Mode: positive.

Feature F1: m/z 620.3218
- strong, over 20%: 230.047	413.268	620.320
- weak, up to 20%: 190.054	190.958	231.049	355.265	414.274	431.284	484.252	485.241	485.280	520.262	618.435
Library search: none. Ranked ion formulas (unconfirmed): C29H51NO11P+, score 0.25. Retention 360 s.

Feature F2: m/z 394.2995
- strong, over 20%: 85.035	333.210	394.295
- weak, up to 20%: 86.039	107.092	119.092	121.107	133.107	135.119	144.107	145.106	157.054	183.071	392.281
Best ion formula, uncertain: C23H40NO4+. This scan alone may not settle the call. Much of the strong signal is not assigned to this ion. Retention 360 s.

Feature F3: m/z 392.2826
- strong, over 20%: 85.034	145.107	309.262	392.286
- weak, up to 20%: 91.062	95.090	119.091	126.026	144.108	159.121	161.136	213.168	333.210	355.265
Best ion formula, uncertain: C23H38NO4+. This scan alone may not settle the call. Much of the strong signal is not assigned to this ion. Retention 361 s.

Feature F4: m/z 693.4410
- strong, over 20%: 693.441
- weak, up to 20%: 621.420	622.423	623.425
Ion C33H66NaO13+, likely [M+Na]+ of C33H66O13; structure open. Another ion of the same compound would help confirm this. Confidence 0.87. Retention 362 s.

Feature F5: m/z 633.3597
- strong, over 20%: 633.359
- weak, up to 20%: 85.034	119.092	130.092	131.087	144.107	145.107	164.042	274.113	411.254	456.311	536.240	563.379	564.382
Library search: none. No formula scored well. Small ions: 131.087 C10H11+. Retention 362 s.

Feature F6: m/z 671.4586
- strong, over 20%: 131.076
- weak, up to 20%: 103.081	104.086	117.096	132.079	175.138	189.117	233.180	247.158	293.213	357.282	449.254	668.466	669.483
Best ion formula, uncertain: C33H67O13+. Another ion of the same compound would help confirm this. Much of the strong signal is not assigned to this ion. Retention 365 s.

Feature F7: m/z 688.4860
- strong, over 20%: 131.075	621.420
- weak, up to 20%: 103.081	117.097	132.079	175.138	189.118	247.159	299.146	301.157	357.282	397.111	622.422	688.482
Composition C33H70NO13+; not identified further. This scan alone may not settle the call. Much of the strong signal is not assigned to this ion. Retention 365 s.

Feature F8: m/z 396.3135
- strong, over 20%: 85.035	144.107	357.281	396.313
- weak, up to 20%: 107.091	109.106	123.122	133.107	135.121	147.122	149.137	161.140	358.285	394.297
Best ion formula, uncertain: C23H42NO4+. Much of the strong signal is not assigned to this ion. Retention 371 s.

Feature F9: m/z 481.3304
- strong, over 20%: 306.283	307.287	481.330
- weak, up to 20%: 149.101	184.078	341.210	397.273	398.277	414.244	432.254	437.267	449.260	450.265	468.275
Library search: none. Ranked ion formulas (unconfirmed): C26H45N2O6+, score 0.20. Retention 373 s.

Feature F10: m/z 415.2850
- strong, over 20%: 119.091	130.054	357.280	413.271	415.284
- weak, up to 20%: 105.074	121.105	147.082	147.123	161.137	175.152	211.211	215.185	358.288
Best ion formula, uncertain: C24H40NaO4+. Much of the strong signal is not assigned to this ion. Retention 373 s.

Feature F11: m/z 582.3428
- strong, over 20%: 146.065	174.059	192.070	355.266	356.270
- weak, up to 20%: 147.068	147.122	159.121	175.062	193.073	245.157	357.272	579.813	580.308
Composition C34H48NO7+; not identified further. This scan alone may not settle the call. Retention 375 s.

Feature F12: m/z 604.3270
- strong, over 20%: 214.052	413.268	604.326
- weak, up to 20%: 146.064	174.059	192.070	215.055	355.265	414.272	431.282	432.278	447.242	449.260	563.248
Best ion formula, uncertain: C34H47NNaO7+. Confidence 0.64. Retention 376 s.
Structure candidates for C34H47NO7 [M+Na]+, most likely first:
- 23% CC(CCC(=O)O)C1CCC2C3C(O)CC4CC(OC(=O)CC5C(=O)Nc6ccccc65)CCC4(C)C3CC(O)C12C (in silico)
- 77% none of these
Peak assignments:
- 214.052: C12H8NO3+
- 604.326: C34H47NNaO7+ (precursor)

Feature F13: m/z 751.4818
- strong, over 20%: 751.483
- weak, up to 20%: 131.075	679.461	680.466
Best ion formula, uncertain: C36H72NaO14+. Another ion of the same compound would help confirm this. Confidence 0.76. Retention 378 s.

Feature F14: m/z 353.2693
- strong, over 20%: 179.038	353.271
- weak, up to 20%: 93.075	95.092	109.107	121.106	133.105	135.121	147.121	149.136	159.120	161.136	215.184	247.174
Best ion formula, uncertain: C21H37O4+. This scan alone may not settle the call. Much of the strong signal is not assigned to this ion. Retention 383 s.

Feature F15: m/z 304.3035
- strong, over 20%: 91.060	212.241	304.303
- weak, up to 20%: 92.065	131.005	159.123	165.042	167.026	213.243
Best ion formula, uncertain: C21H38N+. This scan alone may not settle the call. Much of the strong signal is not assigned to this ion. Retention 388 s.

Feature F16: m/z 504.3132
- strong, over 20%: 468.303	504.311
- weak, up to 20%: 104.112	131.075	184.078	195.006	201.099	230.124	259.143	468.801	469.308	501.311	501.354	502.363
Best ion formula, uncertain: C25H47NO7P+. May be an in-source fragment. Retention 394 s.

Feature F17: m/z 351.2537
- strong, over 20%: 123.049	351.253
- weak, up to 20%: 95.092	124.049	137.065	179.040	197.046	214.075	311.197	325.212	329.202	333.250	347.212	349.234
Composition C19H36NaO4+; not identified further. Another ion of the same compound would help confirm this. Retention 395 s.

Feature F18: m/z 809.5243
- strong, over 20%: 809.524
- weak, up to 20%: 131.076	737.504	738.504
Ion C39H78NaO15+, likely [M+Na]+ of C39H78O15; structure open. Another ion of the same compound would help confirm this. Confidence 0.70. Retention 395 s.

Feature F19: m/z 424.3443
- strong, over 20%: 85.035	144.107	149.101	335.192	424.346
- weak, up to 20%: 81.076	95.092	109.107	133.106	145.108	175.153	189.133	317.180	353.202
Best ion formula, uncertain: C25H46NO4+. This scan alone may not settle the call. Much of the strong signal is not assigned to this ion. Retention 401 s.

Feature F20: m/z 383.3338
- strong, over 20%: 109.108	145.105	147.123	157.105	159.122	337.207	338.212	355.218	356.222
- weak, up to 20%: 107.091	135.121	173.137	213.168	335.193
Best ion formula, uncertain: C27H43O+. This scan alone may not settle the call. Much of the strong signal is not assigned to this ion. Retention 403 s.

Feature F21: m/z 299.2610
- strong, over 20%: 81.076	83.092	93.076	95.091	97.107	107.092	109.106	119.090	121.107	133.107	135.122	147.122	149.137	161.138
Best ion formula, uncertain: C18H35O3+. Another ion of the same compound would help confirm this. Much of the strong signal is not assigned to this ion. Retention 404 s.

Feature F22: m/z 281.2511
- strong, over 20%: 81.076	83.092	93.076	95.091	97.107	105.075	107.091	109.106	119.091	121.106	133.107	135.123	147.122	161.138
Composition C18H33O2+; not identified further. Much of the strong signal is not assigned to this ion. Retention 405 s.

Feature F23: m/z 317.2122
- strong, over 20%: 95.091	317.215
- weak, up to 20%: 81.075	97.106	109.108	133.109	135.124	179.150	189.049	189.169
Composition C20H29O3+; not identified further. This scan alone may not settle the call. Much of the strong signal is not assigned to this ion. Retention 408 s.

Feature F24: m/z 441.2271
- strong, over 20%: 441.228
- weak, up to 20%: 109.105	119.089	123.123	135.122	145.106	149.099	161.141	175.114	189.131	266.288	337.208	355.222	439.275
Composition C24H34NaO6+; not identified further. This scan alone may not settle the call. Retention 418 s.

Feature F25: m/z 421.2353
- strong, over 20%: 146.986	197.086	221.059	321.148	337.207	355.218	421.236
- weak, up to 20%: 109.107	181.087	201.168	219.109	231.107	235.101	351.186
Composition C18H39NaO7P+; not identified further. This scan alone may not settle the call. Retention 418 s.

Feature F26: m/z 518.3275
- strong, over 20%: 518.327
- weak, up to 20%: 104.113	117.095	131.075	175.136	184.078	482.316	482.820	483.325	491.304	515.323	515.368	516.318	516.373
Best ion formula, uncertain: C26H49NO7P+. This scan alone may not settle the call. Retention 423 s.

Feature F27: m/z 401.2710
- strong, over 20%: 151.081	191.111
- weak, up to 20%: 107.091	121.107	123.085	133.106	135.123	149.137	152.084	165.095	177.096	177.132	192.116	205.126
Best ion formula, uncertain: C25H37O4+. This scan alone may not settle the call. Much of the strong signal is not assigned to this ion. Retention 428 s.

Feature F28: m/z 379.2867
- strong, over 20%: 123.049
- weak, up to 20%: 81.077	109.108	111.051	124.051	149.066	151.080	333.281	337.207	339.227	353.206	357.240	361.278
Best ion formula, uncertain: C23H39O4+. This scan alone may not settle the call. Much of the strong signal is not assigned to this ion. Retention 430 s.

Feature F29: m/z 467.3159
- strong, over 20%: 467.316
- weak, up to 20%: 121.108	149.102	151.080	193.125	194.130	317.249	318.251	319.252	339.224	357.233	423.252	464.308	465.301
Best ion formula, uncertain: C28H44NaO4+. This scan alone may not settle the call. Confidence 0.79. Retention 433 s.
Peak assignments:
- 193.125: C12H17O2+
- 467.316: C28H44NaO4+ (precursor)

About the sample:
Organism or sample type: Mus musculus
MS platform: impact
Preparation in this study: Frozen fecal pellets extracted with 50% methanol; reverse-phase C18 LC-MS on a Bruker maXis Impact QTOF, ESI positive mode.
Sample: extract: 50% methanol; time: day 21 post-infection; health: Chagas disease (infected); infection phase: post; material: feces; latitude and longitude as deposited: 32.84 N, 117.26 W; treatment: Trypanosoma cruzi infection (CL+Luc); method: LC-MS C18 positive ESI, maXis Impact
Repository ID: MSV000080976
